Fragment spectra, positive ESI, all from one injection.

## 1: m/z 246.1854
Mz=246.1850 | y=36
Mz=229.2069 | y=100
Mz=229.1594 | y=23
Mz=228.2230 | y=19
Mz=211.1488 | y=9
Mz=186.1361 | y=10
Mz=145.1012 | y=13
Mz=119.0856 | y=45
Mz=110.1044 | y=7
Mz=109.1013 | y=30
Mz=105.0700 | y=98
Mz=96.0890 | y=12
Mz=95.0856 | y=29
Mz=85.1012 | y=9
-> Neutral losses: NH3 to 229.1594. Assigned ions: 119.0856 C9H11+, 109.1013 C8H13+, 105.0700 C8H9+, 95.0856 C7H11+. The ion is C16H24NO+. Confidence 0.99. Retention 9.7 min.

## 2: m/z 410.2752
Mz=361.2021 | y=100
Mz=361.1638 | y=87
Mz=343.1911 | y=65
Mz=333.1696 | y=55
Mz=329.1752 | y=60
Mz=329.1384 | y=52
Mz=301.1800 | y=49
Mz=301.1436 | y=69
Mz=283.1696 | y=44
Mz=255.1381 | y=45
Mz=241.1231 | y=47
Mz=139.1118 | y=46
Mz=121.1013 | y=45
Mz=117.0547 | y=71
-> The ion is C19H40NO8+. A better scan would help confirm this. Some main peaks are unassigned, so the spectrum may be mixed. Retention 9.7 min.

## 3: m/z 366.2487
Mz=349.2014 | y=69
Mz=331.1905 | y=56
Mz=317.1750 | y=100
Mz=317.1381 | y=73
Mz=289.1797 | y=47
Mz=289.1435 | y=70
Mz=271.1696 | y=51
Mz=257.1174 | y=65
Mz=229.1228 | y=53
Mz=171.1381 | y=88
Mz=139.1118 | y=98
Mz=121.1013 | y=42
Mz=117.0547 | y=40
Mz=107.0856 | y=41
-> The ion is C17H36NO7+. A better scan would help confirm this. Some main peaks are unassigned, so the spectrum may be mixed. Retention 9.7 min.

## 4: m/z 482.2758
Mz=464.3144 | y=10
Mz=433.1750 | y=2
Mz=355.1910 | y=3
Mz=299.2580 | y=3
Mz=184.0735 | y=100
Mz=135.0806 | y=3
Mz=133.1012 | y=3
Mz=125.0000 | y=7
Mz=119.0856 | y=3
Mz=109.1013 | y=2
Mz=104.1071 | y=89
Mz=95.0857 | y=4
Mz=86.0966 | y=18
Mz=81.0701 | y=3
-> Fragments with one fitting formula: 104.1071 C5H14NO+, 86.0966 C5H12N+. Formula candidates: C25H40NO8+ 0.37. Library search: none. Retention 9.7 min.

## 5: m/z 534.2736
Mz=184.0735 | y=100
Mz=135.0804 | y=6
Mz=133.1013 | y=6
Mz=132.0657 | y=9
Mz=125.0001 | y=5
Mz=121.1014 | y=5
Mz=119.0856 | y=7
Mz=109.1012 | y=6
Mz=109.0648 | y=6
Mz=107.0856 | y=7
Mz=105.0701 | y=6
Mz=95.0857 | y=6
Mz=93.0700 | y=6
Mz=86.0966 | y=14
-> Formula candidates: C25H44NO9S+ 0.57. Under C25H44NO9S+: fragments: 119.0856 C9H11+, 109.0648 C7H9O+, 107.0856 C8H11+, 105.0701 C8H9+, 95.0857 C7H11+, 93.0700 C7H9+. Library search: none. Retention 9.8 min.

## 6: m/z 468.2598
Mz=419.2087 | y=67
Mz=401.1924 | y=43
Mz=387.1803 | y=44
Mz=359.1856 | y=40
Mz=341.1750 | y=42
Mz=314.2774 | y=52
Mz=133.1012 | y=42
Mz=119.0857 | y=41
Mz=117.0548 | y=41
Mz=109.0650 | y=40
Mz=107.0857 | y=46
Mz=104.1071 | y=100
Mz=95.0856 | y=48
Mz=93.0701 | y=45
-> Ion formula probably C24H38NO8+. Confidence 0.54. Retention 9.9 min.

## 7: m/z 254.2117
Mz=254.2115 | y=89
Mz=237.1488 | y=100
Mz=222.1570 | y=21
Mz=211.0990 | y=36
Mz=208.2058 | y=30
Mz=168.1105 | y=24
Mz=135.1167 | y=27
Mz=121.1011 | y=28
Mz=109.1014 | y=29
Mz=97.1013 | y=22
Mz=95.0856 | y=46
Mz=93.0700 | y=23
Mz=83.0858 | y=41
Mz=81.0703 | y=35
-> Neutral losses: CH2O2 to 208.2058. Assigned ions: 95.0856 C7H11+, 83.0858 C6H11+, 81.0703 C6H9+. The ion is C15H28NO2+. Confidence 1.00. Retention 9.9 min.

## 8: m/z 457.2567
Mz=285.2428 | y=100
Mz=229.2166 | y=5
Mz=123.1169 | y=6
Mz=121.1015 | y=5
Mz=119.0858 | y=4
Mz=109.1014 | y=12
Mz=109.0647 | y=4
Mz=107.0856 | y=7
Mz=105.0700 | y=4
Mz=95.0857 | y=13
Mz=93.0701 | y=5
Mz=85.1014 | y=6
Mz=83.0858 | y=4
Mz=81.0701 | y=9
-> Main product ions: 285.2428 C17H33O3+, 109.1014 C8H13+, 95.0857 C7H11+. Likely the lipid LPG 14:0 (C20H41O9P, [M+H]+). Confidence 0.84. Retention 10.0 min.

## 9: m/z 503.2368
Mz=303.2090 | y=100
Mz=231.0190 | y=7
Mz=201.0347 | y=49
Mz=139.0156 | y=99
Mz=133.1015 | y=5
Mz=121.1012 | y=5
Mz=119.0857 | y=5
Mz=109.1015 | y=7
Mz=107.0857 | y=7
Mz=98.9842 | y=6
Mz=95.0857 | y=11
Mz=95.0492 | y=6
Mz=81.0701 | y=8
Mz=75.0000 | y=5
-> Ion formula probably C22H41NaO9P+. Another ion of the same compound would help confirm this. Confidence 0.55. Retention 10.0 min.

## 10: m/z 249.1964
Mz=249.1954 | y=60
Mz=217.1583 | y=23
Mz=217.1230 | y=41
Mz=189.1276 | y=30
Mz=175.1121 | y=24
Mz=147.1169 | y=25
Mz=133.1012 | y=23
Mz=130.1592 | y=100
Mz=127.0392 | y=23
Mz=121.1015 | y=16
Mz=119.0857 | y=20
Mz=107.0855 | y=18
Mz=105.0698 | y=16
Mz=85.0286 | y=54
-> C15H25N2O+; most likely C15H24N2O as [M+H]+. No structure assigned. Class: Benzene and substituted derivatives. A better scan would help confirm this. Confidence 0.93. Retention 10.0 min.
Ranked candidates for C15H24N2O [M+H]+: 1,1-dibutyl-3-phenylurea, CCCCN(CCCC)C(=O)Nc1ccccc1 0.42; CC(C)CN(CC(C)C)C(=O)Nc1ccccc1 0.10; none of these 0.48

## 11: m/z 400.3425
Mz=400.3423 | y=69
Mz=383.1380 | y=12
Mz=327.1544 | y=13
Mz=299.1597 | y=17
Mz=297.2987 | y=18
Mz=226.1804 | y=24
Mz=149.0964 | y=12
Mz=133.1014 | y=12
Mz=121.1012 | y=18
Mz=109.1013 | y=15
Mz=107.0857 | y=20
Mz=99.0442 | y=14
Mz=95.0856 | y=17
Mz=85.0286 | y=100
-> Ion formula probably C23H46NO4+. Class: Fatty Acyls. Confidence 0.85. Retention 10.0 min.

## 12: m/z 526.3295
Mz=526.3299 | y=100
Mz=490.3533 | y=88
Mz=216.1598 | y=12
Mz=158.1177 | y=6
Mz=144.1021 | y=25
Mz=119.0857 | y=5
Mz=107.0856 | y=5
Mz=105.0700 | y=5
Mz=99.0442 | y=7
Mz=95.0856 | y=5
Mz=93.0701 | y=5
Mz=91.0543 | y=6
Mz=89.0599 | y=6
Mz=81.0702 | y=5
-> Ion formula probably C28H49NO6P+. Another ion of the same compound would help confirm this. Retention 10.0 min.

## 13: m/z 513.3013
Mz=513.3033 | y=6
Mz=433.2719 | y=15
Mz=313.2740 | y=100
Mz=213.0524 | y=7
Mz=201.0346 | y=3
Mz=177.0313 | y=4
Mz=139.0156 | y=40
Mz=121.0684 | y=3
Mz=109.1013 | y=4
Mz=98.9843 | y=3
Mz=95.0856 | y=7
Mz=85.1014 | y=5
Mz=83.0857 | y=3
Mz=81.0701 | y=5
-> Fragments with one fitting formula: 95.0856 C7H11+. Formula candidates: C29H46NaO4S+ 0.15. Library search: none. Retention 10.1 min.

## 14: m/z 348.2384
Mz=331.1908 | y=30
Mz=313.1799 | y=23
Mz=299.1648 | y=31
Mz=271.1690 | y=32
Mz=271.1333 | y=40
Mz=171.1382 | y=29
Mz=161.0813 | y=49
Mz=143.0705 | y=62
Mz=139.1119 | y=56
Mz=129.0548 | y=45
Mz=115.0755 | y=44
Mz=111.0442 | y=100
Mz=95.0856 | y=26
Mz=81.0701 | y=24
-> Ion formula probably C17H34NO6+. Confidence 0.53. Retention 10.1 min.

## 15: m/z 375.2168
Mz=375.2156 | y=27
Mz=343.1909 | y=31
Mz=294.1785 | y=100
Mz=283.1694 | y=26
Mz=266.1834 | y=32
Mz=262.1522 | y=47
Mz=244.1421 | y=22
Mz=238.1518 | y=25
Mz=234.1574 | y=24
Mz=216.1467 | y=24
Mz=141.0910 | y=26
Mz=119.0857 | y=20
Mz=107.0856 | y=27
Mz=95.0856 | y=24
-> Neutral losses: CH4O to 343.1909. Fragment formulas: 343.1909 C21H27O4+, 283.1694 C19H23O2+, 141.0910 C8H13O2+, 119.0857 C9H11+, 107.0856 C8H11+, 95.0856 C7H11+. Ion formula probably C22H31O5+. Confidence 0.79. Retention 10.2 min.

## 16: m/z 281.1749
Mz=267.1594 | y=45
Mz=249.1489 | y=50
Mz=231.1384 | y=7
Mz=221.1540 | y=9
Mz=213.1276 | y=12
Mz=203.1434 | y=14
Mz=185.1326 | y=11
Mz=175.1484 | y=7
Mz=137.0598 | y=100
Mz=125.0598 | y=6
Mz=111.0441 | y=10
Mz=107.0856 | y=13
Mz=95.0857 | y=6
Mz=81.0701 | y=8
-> Neutral losses: CH4O to 249.1489. C16H25O4+; most likely C16H24O4 as [M+H]+. No structure assigned. Confidence 0.89. Retention 10.2 min.

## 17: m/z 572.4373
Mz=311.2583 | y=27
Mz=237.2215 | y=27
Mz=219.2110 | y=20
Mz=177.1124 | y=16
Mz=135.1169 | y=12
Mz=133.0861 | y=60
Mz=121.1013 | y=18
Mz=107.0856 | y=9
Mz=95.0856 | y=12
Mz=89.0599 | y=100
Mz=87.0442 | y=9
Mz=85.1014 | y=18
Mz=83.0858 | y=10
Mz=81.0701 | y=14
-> Ion formula probably C28H62NO10+. The call may need more than this one scan. Confidence 0.76. Retention 10.2 min.
Ranked candidates for C28H58O10 [M+NH4]+: CCCCCCCCCCOCCOCCOCCOCCOCCOCCOCCOCCOCCO 0.41; CC(C)CCCCCCCOCCOCCOCCOCCOCCOCCOCCOCCOCCO 0.03; none of these 0.56

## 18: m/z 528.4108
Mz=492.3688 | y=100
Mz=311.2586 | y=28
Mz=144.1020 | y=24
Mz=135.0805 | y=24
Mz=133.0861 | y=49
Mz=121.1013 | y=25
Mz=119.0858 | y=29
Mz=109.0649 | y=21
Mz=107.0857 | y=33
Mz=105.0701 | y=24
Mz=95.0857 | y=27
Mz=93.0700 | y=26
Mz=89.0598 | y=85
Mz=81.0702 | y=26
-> The ion is C26H58NO9+. Class: Organooxygen compounds. A better scan would help confirm this. Confidence 0.96. Retention 10.2 min.

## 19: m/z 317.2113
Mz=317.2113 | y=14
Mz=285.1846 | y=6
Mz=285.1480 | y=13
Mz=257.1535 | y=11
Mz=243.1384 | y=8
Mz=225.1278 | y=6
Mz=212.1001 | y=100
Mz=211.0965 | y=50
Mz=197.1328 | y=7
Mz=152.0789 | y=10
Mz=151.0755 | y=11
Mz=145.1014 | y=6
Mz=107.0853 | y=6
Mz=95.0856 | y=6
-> Fragments: 257.1535 C17H21O2+, 151.0755 C9H11O2+. The ion is C20H29O3+. Some main peaks are unassigned, so the spectrum may be mixed. Retention 10.2 min.

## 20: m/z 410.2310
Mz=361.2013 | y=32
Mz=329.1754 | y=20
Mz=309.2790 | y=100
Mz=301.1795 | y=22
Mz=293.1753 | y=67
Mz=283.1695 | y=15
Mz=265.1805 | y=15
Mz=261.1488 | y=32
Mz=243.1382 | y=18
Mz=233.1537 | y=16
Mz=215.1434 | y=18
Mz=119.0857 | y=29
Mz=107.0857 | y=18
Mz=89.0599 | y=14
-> Fragments with one fitting formula: 119.0857 C9H11+, 107.0857 C8H11+, 89.0599 C4H9O2+. No confident formula. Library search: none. Retention 10.3 min.

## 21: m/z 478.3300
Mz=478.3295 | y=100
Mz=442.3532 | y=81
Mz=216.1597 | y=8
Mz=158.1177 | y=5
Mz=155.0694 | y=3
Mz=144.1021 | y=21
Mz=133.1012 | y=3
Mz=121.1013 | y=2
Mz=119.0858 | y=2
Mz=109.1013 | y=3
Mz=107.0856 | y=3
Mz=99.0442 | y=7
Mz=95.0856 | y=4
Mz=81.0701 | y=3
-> Neutral losses: HCl to 442.3532. Fragments with one fitting formula: 158.1177 C8H16NO2+, 144.1021 C7H14NO2+, 99.0442 C5H7O2+. No confident formula. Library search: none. Retention 10.3 min.

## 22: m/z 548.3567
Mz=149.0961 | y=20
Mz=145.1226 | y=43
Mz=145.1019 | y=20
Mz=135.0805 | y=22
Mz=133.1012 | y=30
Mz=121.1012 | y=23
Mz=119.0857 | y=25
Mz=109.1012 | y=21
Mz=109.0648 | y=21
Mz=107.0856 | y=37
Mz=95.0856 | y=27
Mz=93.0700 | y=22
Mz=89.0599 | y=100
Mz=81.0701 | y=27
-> C24H55NO10P+; most likely C24H51O10P as [M+NH4]+. No structure assigned. A better scan would help confirm this. Confidence 0.75. Retention 10.3 min.
Ranked candidates for C24H51O10P [M+NH4]+: tris[2-(2-butoxyethoxy)ethyl] phosphate, CCCCOCCOCCOP(=O)(OCCOCCOCCCC)OCCOCCOCCCC 0.21; none of these 0.79

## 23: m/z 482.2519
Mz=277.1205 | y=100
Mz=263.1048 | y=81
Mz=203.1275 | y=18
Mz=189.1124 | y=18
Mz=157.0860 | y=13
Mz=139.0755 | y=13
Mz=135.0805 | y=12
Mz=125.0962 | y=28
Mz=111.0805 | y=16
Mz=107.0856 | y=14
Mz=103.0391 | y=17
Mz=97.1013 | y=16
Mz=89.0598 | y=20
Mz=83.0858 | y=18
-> Fragment formulas: 277.1205 C13H22ClO4+, 263.1048 C12H20ClO4+, 189.1124 C9H17O4+, 125.0962 C8H13O+, 89.0598 C4H9O2+, 83.0858 C6H11+. Ion formula probably C22H41ClNO8+. Confidence 0.53. Retention 10.4 min.

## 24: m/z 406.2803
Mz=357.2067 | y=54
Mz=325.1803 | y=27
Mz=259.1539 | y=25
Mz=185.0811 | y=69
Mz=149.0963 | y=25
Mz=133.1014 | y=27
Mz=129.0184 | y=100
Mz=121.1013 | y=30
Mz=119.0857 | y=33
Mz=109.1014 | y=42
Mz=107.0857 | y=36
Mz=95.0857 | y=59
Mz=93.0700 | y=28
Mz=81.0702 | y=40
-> Fragments: 185.0811 C9H13O4+, 129.0184 C5H5O4+, 95.0857 C7H11+. Ion formula probably C20H40NO7+. Confidence 0.65. Retention 10.4 min.

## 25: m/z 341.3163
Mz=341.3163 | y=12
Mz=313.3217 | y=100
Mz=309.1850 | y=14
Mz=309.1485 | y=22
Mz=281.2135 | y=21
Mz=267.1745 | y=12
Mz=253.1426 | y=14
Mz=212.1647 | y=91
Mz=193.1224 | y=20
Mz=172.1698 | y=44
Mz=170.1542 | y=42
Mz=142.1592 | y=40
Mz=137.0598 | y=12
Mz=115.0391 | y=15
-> Neutral losses: CO to 313.3217. Main product ions: 313.3217 C19H41N2O+, 212.1647 C12H22NO2+, 172.1698 C10H22NO+, 170.1542 C10H20NO+. C20H41N2O2+; most likely C20H40N2O2 as [M+H]+. No structure assigned. Confidence 0.79. Retention 10.5 min.

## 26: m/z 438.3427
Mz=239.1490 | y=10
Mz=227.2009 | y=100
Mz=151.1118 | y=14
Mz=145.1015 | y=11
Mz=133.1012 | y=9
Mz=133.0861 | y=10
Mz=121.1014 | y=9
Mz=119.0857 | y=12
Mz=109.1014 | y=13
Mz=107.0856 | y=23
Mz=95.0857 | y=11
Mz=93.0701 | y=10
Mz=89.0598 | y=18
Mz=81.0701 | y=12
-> [M+NH4]+ of C22H44O7; a weak lead is CCCCCCCCCCCC(=O)OCCOCCOCCOCCOCCO or something close to it. Confidence 0.51. Retention 10.5 min.
Ranked candidates for C22H44O7 [M+NH4]+: CCCCCCCCCCCC(=O)OCCOCCOCCOCCOCCO 0.39; none of these 0.61

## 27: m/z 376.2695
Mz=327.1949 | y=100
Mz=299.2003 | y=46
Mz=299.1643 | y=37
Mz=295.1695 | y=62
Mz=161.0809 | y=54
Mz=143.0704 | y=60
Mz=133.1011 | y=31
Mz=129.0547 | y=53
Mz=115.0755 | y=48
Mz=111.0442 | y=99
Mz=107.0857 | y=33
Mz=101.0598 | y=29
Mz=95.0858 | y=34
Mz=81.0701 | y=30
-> C19H38NO6+; most likely C19H34O6 as [M+NH4]+. No structure assigned. A better scan would help confirm this. Confidence 0.83. Retention 10.5 min.

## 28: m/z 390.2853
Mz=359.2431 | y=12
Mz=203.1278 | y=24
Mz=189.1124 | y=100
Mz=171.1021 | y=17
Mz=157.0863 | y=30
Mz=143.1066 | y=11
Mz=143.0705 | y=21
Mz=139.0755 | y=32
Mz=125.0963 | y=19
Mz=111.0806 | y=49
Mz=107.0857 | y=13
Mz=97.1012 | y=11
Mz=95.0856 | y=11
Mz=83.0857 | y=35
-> Neutral losses: CH5N to 359.2431. C20H40NO6+; most likely C20H36O6 as [M+NH4]+. No structure assigned. Confidence 0.88. Retention 10.6 min.

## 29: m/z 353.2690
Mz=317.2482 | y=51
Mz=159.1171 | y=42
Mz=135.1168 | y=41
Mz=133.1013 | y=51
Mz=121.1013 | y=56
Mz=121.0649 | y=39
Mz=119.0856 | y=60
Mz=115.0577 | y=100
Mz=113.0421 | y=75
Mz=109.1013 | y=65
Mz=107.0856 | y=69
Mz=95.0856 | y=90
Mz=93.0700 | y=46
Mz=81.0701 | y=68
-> Neutral losses: 2 H2O to 317.2482. Fragment formulas: 107.0856 C8H11+, 95.0856 C7H11+. C21H37O4+; most likely C21H36O4 as [M+H]+. No structure assigned. Confidence 0.83. Retention 10.6 min.

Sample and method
Source given for the study: Ocean Environmental Samples
MS platform: Q Exactive
Method: Q Exactive
Study: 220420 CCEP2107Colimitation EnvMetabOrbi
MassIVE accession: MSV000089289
